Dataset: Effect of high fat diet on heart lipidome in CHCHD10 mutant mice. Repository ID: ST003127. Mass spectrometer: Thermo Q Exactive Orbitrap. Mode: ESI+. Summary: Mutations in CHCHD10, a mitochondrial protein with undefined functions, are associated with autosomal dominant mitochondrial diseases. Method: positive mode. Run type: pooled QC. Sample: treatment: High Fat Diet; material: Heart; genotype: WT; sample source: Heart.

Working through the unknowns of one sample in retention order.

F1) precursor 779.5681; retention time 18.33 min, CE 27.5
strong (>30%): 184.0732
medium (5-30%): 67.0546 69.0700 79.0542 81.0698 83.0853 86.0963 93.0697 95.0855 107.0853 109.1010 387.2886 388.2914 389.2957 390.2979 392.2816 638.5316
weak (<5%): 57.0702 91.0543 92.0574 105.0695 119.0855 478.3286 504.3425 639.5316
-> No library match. Formula: undetermined. Small ions: 109.1010 C8H13+, 107.0853 C8H11+, 95.0855 C7H11+, 93.0697 C7H9+, 86.0963 C5H12N+, 83.0853 C6H11+, 81.0698 C6H9+, 79.0542 C6H7+, 69.0700 C5H9+, 67.0546 C5H7+.

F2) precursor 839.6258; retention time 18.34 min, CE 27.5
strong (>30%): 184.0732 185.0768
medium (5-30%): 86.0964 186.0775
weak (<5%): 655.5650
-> Ion formula probably C47H88N2O8P+. This ion alone may not settle the call.
Fragment ions: 86.0964 C5H12N+; 655.5650 C43H75O4+

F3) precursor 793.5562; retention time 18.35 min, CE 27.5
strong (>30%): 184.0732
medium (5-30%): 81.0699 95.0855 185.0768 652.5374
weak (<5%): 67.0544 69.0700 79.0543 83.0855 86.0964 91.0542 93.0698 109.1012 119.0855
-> Ion formula probably C45H79NO8P+. What was isolated is the M+1 isotope of that ion.

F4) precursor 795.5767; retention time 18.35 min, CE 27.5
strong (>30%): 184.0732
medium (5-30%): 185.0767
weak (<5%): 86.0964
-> Probably SM 38:2;O2, C43H85N2O6P, as [M+K]+. This ion alone may not settle the call. The spectrum may be mixed.
Fragment ions: 86.0964 C5H12N+

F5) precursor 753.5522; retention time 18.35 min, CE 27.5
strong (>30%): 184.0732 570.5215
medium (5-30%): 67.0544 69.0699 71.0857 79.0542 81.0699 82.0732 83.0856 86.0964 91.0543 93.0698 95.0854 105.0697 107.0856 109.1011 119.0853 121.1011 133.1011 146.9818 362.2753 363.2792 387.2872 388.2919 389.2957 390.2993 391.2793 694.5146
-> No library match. Formula: undetermined. Small ions: 133.1011 C10H13+, 121.1011 C9H13+, 119.0853 C9H11+, 109.1011 C8H13+, 107.0856 C8H11+, 105.0697 C8H9+, 95.0854 C7H11+, 93.0698 C7H9+, 91.0543 C7H7+, 86.0964 C5H12N+, 83.0856 C6H11+, 81.0699 C6H9+, 79.0542 C6H7+, 71.0857 C5H11+, 69.0699 C5H9+, 67.0544 C5H7+.

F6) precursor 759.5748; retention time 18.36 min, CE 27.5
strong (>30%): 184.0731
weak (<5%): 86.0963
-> Probably PC 34:2, C42H80NO8P, as [M+H]+. What was isolated is the M+1 isotope of that ion.

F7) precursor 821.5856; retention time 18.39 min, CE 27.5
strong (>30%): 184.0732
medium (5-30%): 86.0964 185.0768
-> Ion formula probably C47H83NO8P+.

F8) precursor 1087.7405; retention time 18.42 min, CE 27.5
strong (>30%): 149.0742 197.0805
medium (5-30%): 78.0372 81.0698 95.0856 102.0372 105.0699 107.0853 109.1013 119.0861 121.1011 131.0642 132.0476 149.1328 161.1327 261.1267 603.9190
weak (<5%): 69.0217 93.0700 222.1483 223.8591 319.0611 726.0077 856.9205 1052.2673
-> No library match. Formula: undetermined. Small ions: 161.1327 C12H17+, 149.1328 C11H17+, 121.1011 C9H13+, 119.0861 C9H11+, 109.1013 C8H13+, 107.0853 C8H11+, 105.0699 C8H9+, 95.0856 C7H11+, 81.0698 C6H9+.

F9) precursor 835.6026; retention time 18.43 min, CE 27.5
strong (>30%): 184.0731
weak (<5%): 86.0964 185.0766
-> Probably PC 40:6, C48H84NO8P, as [M+H]+. What was isolated is the M+1 isotope of that ion.

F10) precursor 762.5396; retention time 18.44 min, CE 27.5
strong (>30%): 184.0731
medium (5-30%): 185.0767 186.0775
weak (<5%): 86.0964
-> Ion formula probably C44H77NO7P+. Likely class: Glycerophospholipids. The spectrum may be mixed.
Fragment ions: 86.0964 C5H12N+

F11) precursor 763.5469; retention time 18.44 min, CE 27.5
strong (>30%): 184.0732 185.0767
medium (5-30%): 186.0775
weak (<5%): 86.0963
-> Ion formula probably C44H77NO7P+. What was isolated is the M+1 isotope of that ion. The spectrum may be mixed.

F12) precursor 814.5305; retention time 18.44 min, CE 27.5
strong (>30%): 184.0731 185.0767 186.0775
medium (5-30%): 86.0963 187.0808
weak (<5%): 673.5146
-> Ion formula probably C45H78NNaO8P+. The spectrum may be mixed.
Fragment ions: 86.0963 C5H12N+

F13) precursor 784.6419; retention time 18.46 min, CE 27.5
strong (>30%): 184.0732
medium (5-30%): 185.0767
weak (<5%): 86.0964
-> Tentatively the lipid SM 40:3;O2 (C45H87N2O6P, [M+H]+). What was isolated is the M+1 isotope of that ion. The spectrum may be mixed.

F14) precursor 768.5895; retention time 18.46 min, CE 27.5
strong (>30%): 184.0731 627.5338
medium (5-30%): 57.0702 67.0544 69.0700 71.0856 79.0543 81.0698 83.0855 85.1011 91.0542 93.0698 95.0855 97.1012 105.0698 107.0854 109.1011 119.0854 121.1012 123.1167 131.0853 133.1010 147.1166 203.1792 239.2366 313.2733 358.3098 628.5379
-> Ion formula probably C44H83NO7P+. A better scan would help confirm this. The spectrum may be mixed.
Fragment ions: 57.0702 C4H9+; 67.0544 C5H7+; 69.0700 C5H9+; 71.0856 C5H11+; 79.0543 C6H7+; 81.0698 C6H9+; 83.0855 C6H11+; 85.1011 C6H13+; 91.0542 C7H7+; 93.0698 C7H9+; 95.0855 C7H11+; 97.1012 C7H13+; 105.0698 C8H9+; 107.0854 C8H11+; 109.1011 C8H13+; 119.0854 C9H11+; 121.1012 C9H13+; 123.1167 C9H15+; 131.0853 C10H11+; 133.1010 C10H13+; 147.1166 C11H15+; 203.1792 C15H23+; 239.2366 C16H31O+; 313.2733 C19H37O3+; 358.3098 C24H40NO+; 627.5338 C41H71O4+

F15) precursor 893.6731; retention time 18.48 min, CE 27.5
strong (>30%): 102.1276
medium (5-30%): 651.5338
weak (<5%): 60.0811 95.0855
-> Ion formula probably C51H94N2O8P+.
Fragment ions: 95.0855 C7H11+; 102.1276 C6H16N+
